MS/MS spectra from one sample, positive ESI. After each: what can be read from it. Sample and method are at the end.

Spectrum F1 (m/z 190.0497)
106.905 (4),
128.049 (4),
130.065 (4),
144.081 (4),
146.060 (35) "C9H8NO+ (loss of CO2)",
148.067 (5),
149.023 (3),
162.055 (100) "C9H8NO2+ (loss of CO)",
190.050 (57) "precursor"
Interpretation: [M+H]+ of C10H7NO3, probably Kynurenic acid, O=C(O)c1cc(=O)c2ccccc2[nH]1. Estimated probability 0.74. CE 27.5.
Possible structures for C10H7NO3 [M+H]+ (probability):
  Kynurenic acid, O=C(O)c1cc(=O)c2ccccc2[nH]1, p=0.74
  not listed, p=0.26

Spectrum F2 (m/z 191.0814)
72.938 (11),
90.948 (23),
108.958 (3),
113.964 (4),
131.974 (3),
134.060 (2) "C8H8NO+ (loss of C2H3NO)",
146.060 (7) "C9H8NO+ (loss of CH3NO)",
149.961 (29),
162.055 (53) "C9H8NO2+ (loss of CH3N)",
167.971 (16),
172.977 (5),
173.071 (33) "C10H9N2O+ (loss of H2O)",
174.055 (13) "C10H8NO2+ (loss of NH3)",
191.081 (100) "precursor"
Interpretation: Ion formula probably C10H11N2O2+. The call may need more than this one scan. Estimated probability 0.84. CE 27.5.

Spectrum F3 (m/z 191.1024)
62.061 (100) "C2H8NO+ (loss of C5H7NO3)",
70.066 (5) "C4H8N+ (loss of C3H7NO4)",
74.061 (6) "C3H8NO+ (loss of C4H7NO3)",
76.022 (5),
76.040 (6) "C2H6NO2+ (loss of C5H9NO2)",
79.022 (5),
84.045 (74) "C4H6NO+ (loss of C3H9NO3)",
84.081 (10) "C5H10N+ (loss of C2H5NO4)",
86.061 (5) "C4H8NO+ (loss of C3H7NO3)",
88.022 (38),
88.040 (13) "C3H6NO2+ (loss of C4H9NO2)",
110.024 (10) "C5H4NO2+ (loss of C2H11NO2)",
114.055 (7) "C5H8NO2+ (loss of C2H7NO2)",
127.087 (6) "C6H11N2O+ (loss of CH2O2 + H2O)",
128.071 (58) "C6H10NO2+ (loss of CH5NO2)",
130.050 (24) "C5H8NO3+ (loss of C2H7NO)",
130.086 (4) "C6H12NO2+ (loss of CH3NO2)",
132.065 (8) "C5H10NO3+ (loss of C2H5NO)",
156.065 (5) "C7H10NO3+ (loss of H2O + NH3)",
162.055 (5),
173.092 (11) "C7H13N2O3+ (loss of H2O)",
174.076 (54) "C7H12NO4+ (loss of NH3)",
191.102 (13) "precursor"
Interpretation: [M+H]+ of C7H14N2O4; best candidate, uncertain: n5-(2-hydroxyethyl)-l-glutamine, NC(CCC(=O)NCCO)C(=O)O. Class: Carboxylic acids and derivatives. Estimated probability 0.61. CE 27.5.
Possible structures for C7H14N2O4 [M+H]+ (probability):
  n5-(2-hydroxyethyl)-l-glutamine, NC(CCC(=O)NCCO)C(=O)O, p=0.61
  2-amino-5-(2-aminoethoxy)-5-oxopentanoic acid, NCCOC(=O)CCC(N)C(=O)O, p=0.12
  not listed, p=0.27

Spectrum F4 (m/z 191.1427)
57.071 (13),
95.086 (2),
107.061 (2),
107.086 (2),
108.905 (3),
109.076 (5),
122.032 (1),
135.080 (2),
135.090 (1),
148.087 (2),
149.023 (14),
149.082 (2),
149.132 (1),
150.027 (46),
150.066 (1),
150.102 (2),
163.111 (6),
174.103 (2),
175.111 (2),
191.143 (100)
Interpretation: Ion formula probably C13H19O+. CE 27.5.

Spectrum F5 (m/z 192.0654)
146.060 (100) "C9H8NO+ (loss of CH2O2)",
174.055 (6) "C10H8NO2+ (loss of H2O)"
Interpretation: [M+H]+ of C10H9NO3, probably (2-oxo-2,3-dihydro-1H-indol-3-yl)acetic acid, O=C(O)CC1C(O)=Nc2ccccc21. Estimated probability 0.77. CE 27.5.
Possible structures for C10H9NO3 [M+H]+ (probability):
  (2-oxo-2,3-dihydro-1H-indol-3-yl)acetic acid, O=C(O)CC1C(O)=Nc2ccccc21, p=0.77
  4-hydroxy-1,2-dihydroquinoline-2-carboxylic acid, O=C(O)C1C=C(O)c2ccccc2N1, p=0.03
  not listed, p=0.20

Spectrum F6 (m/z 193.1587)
69.071 (4) "C5H9+ (loss of C8H12O)",
71.050 (4) "C4H7O+ (loss of C9H14)",
79.055 (5) "C6H7+ (loss of C7H14O)",
81.071 (8) "C6H9+ (loss of C7H12O)",
91.055 (9) "C7H7+ (loss of C6H14O)",
93.070 (22) "C7H9+ (loss of C6H12O)",
95.086 (6) "C7H11+ (loss of C6H10O)",
105.070 (35) "C8H9+ (loss of C5H12O)",
107.086 (27) "C8H11+ (loss of C5H10O)",
115.054 (4),
119.086 (19) "C9H11+ (loss of C4H10O)",
133.065 (33),
133.101 (35) "C10H13+ (loss of C3H8O)",
135.080 (7) "C9H11O+ (loss of C4H10)",
135.117 (100) "C10H15+ (loss of C3H6O)",
137.096 (5) "C9H13O+ (loss of C4H8)",
146.974 (5),
147.117 (6) "C11H15+ (loss of C2H6O)",
161.059 (37),
169.990 (5),
175.148 (38) "C13H19+ (loss of H2O)",
193.158 (19) "precursor"
Interpretation: Likely formula C13H20O ([M+H]+, ion C13H21O+). Estimated probability 0.77. CE 27.5.
Possible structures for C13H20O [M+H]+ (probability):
  Ionone, CC(=O)C=CC1C(C)=CCCC1(C)C, p=0.09
  1-(3-methyl-6-prop-1-en-2-ylcyclohex-2-en-1-yl)propan-2-one, C=C(C)C1CCC(C)=CC1CC(C)=O, p=0.05
  pseudoionone, CC(=O)C=CC=C(C)CCC=C(C)C, p=0.04
  not listed, p=0.82

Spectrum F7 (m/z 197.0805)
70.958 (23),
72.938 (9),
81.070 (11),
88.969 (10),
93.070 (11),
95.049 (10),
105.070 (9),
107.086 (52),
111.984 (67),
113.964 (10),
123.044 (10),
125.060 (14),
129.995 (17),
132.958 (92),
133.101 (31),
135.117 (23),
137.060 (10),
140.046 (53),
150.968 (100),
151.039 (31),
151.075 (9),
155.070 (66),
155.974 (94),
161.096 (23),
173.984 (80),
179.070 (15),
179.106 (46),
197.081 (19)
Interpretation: Likely formula C10H12O4 ([M+H]+, ion C10H13O4+). Much of the strong signal is not assigned to this ion. CE 27.5.

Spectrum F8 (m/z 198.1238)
60.082 (28) "C3H10N+ protonated trimethylamine",
95.061 (100) "C5H7N2+ (loss of C4H9NO2)",
154.134 (40) "C8H16N3+ (loss of CO2)",
179.991 (5),
198.123 (15) "precursor"
Interpretation: [M+H]+ of C9H15N3O2, probably Hercynine, C[N+](C)(C)C(Cc1cnc[nH]1)C(=O)[O-]. Class: Carboxylic acids and derivatives. Estimated probability 0.71. CE 27.5.
Possible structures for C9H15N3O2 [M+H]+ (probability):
  Hercynine, C[N+](C)(C)C(Cc1cnc[nH]1)C(=O)[O-], p=0.71
  not listed, p=0.29

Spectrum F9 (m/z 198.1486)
67.055 (7) "C5H7+ (loss of C6H13NO2)",
69.071 (42) "C5H9+ (loss of C6H11NO2)",
74.938 (14),
79.055 (5) "C6H7+ (loss of C5H13NO2)",
81.070 (5) "C6H9+ (loss of C5H11NO2)",
83.086 (4) "C6H11+ (loss of C5H9NO2)",
92.948 (8),
93.070 (20) "C7H9+ (loss of C4H11NO2)",
95.086 (7) "C7H11+ (loss of C4H9NO2)",
97.065 (6) "C6H9O+ (loss of C5H11NO)",
100.076 (5) "C5H10NO+ (loss of C6H10O)",
107.086 (13) "C8H11+ (loss of C3H9NO2)",
111.117 (5) "C8H15+ (loss of C3H5NO2)",
114.091 (5) "C6H12NO+ (loss of C5H8O)",
115.964 (91),
121.101 (5) "C9H13+ (loss of C2H7NO2)",
124.039 (6),
133.975 (35),
135.117 (32) "C10H15+ (loss of CH5NO2)",
138.091 (6) "C8H12NO+ (loss of C3H8O)",
152.042 (5),
152.143 (34) "C10H18N+ (loss of CH2O2)",
153.127 (8) "C10H17O+ (loss of CH3NO)",
154.122 (14) "C9H16NO+ (loss of C2H4O)",
156.990 (5),
170.154 (7) "C10H20NO+ (loss of CO)",
180.138 (21) "C11H18NO+ (loss of H2O)",
198.148 (100) "precursor"
Interpretation: Ion formula probably C11H20NO2+. The call may need more than this one scan. Estimated probability 0.84. CE 27.5.

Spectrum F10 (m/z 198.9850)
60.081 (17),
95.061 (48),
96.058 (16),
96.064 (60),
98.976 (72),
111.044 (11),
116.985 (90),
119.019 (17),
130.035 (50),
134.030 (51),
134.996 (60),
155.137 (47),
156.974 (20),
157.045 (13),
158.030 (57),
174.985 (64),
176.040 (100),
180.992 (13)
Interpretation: Losses from the precursor: C2H2O to 156.974, HPO3 to 119.019. No formula scored well. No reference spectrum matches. CE 27.5.

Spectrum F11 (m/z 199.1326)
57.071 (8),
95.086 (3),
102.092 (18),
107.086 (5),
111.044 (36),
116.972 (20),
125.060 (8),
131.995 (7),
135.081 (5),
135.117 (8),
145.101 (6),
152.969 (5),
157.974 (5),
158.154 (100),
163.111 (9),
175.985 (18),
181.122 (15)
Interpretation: Likely formula C11H18O3 ([M+H]+, ion C11H19O3+). Much of the strong signal is not assigned to this ion. CE 27.5.

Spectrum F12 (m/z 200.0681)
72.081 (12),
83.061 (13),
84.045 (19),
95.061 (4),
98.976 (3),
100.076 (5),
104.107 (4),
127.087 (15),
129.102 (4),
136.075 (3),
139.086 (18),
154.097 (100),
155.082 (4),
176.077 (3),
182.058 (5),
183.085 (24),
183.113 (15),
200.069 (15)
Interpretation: Low-mass fragments fit 84.045 C4H6NO+, 83.061 C4H7N2+, 72.081 C4H10N+. Often a marker: 84.045 (glutamate or glutamine fragment); isomers are possible. No formula scored well. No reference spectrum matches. CE 27.5.

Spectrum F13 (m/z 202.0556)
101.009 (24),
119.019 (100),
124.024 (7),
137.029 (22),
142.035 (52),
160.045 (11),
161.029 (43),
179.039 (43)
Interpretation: Losses from the precursor: C2H2O to 160.045, C2H4O2 to 142.035. No formula scored well. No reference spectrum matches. CE 27.5.

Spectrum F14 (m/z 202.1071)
55.019 (4) "C3H3O+ (loss of C6H13NO3)",
57.071 (12) "C4H9+ (loss of C5H7NO4)",
69.070 (8) "C5H9+ (loss of C4H7NO4)",
70.029 (9) "C3H4NO+ (loss of C6H12O3)",
70.066 (5) "C4H8N+ (loss of C5H8O4)",
72.045 (20) "C3H6NO+ (loss of C6H10O3)",
73.029 (21) "C3H5O2+ (loss of C6H11NO2)",
85.065 (8) "C5H9O+ (loss of C4H7NO3)",
86.097 (9) "C5H12N+ (loss of C4H4O4)",
95.049 (13) "C6H7O+ (loss of C3H9NO3)",
98.024 (32) "C4H4NO2+ (loss of C5H12O2)",
100.040 (14) "C4H6NO2+ (loss of C5H10O2)",
100.076 (4) "C5H10NO+ (loss of C4H6O3)",
113.060 (4) "C6H9O2+ (loss of C3H7NO2)",
116.034 (27) "C4H6NO3+ (piece *C(=O)NCCC(=O)O)",
119.019 (4),
124.076 (26) "C7H10NO+ (loss of C2H6O3)",
142.086 (34) "C7H12NO2+ (loss of C2H4O2)",
142.159 (11),
156.138 (47),
160.097 (12) "C7H14NO3+ (loss of C2H2O)",
166.086 (4) "C9H12NO2+ (loss of 2 H2O)",
174.054 (14),
174.090 (5),
179.022 (4),
184.096 (37) "C9H14NO3+ (loss of H2O)",
184.206 (11),
202.107 (100) "precursor"
Interpretation: [M+H-H2O]+ of C9H17NO5, probably pantothenic acid, CC(C)(CO)C(O)C(=O)NCCC(=O)O. Class: Organooxygen compounds. Estimated probability 0.88. CE 27.5.
Possible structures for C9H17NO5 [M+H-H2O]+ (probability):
  pantothenic acid, CC(C)(CO)C(O)C(=O)NCCC(=O)O, p=0.88
  not listed, p=0.12

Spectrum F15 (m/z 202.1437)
60.082 (5) "C3H10N+ (loss of C7H10O3)",
70.066 (6) "C4H8N+ (loss of C6H12O3)",
82.066 (4),
86.097 (6) "C5H12N+ (loss of C5H8O3)",
87.068 (4),
88.076 (4),
97.029 (4),
100.076 (7) "C5H10NO+ (loss of C5H10O2)",
100.112 (10) "C6H14N+ (loss of C4H6O3)",
114.055 (5) "C5H8NO2+ (loss of C5H12O)",
119.019 (5),
125.023 (5),
128.143 (4) "C8H18N+ (loss of C2H2O3)",
130.159 (3),
138.128 (6) "C9H16N+ (loss of CH2O2 + H2O)",
142.035 (3),
142.086 (4) "C7H12NO2+ (loss of C3H8O)",
142.159 (13),
156.138 (100) "C9H18NO+ (loss of CH2O2)",
174.055 (9),
174.091 (5),
179.022 (5),
184.096 (10),
184.206 (12),
202.144 (14) "precursor"
Interpretation: Likely formula C10H19NO3 ([M+H]+, ion C10H20NO3+). Class: Carboxylic acids and derivatives. Estimated probability 0.79. CE 27.5.

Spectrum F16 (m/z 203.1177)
144.081 (100) "C10H10N+ (loss of C2H5NO)"
Interpretation: [M+H]+ of C12H14N2O; best candidate, uncertain: N-Acetyltryptamine, CC(=O)NCCc1c[nH]c2ccccc12. Class: Indoles and derivatives. Estimated probability 0.57. CE 27.5.
Possible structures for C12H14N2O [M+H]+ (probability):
  N-Acetyltryptamine, CC(=O)NCCc1c[nH]c2ccccc12, p=0.57
  not listed, p=0.43

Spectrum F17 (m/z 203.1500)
70.066 (66) "C4H8N+ (loss of C4H11N3O2)",
71.061 (14) "C3H7N2+ (loss of C5H12N2O2)",
72.081 (5) "C4H10N+ (loss of C4H9N3O2)",
88.087 (42) "C3H10N3+ (loss of C5H9NO2)",
100.076 (3) "C5H10NO+ (loss of C3H9N3O)",
115.087 (6) "C5H11N2O+ (loss of C3H8N2O)",
116.071 (57) "C5H10NO2+ (loss of C3H9N3)",
133.097 (4) "C5H13N2O2+ (loss of C3H6N2)",
144.102 (17) "C7H14NO2+ (loss of CH5N3)",
158.092 (7) "C6H12N3O2+ (loss of C2H7N)",
158.129 (31) "C7H16N3O+ (loss of CH3NO)",
172.108 (5) "C7H14N3O2+ (loss of CH5N)",
180.024 (3),
203.150 (100) "precursor"
Interpretation: [M+H]+ of C8H18N4O2; best candidate, uncertain: Symmetric dimethylarginine, CN=C(NC)NCCCC(N)C(=O)O. Class: Carboxylic acids and derivatives. Estimated probability 0.52. CE 27.5.
Possible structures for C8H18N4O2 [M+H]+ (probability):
  Symmetric dimethylarginine, CN=C(NC)NCCCC(N)C(=O)O, p=0.52
  N,N-dimethylarginine, [H]N=C(NCCCC(N)C(=O)O)N(C)C, p=0.12
  not listed, p=0.36

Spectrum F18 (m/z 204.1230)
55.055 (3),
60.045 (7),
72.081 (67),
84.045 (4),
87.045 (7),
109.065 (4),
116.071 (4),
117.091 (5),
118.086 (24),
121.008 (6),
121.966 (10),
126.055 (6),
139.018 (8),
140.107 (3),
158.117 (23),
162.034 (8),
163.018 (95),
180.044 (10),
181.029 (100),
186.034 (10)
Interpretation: Ion formula C9H18NO4+; adduct and structure open. Much of the strong signal is not assigned to this ion. CE 27.5.

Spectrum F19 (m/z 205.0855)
57.071 (31) "C4H9+ (loss of C8H4O3)",
78.953 (8),
119.979 (18),
121.028 (6) "C7H5O2+ (loss of C5H8O)",
122.942 (5),
140.952 (5),
149.023 (100) "C8H5O3+ (loss of C4H8)",
158.963 (7),
163.968 (21),
181.979 (16)
Interpretation: Tentatively Monobutyl phthalate, CCCCOC(=O)c1ccccc1C(=O)O or a related isomer (C12H14O4, [M+H-H2O]+). Estimated probability 0.55. CE 27.5.
Possible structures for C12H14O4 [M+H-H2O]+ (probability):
  Monobutyl phthalate, CCCCOC(=O)c1ccccc1C(=O)O, p=0.42
  not listed, p=0.58

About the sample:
Study organism: Oryza sativa
Instrument: Q Exactive
Study: Reference metabolome of Oryza sativa, several tissues, redundant spectra removed
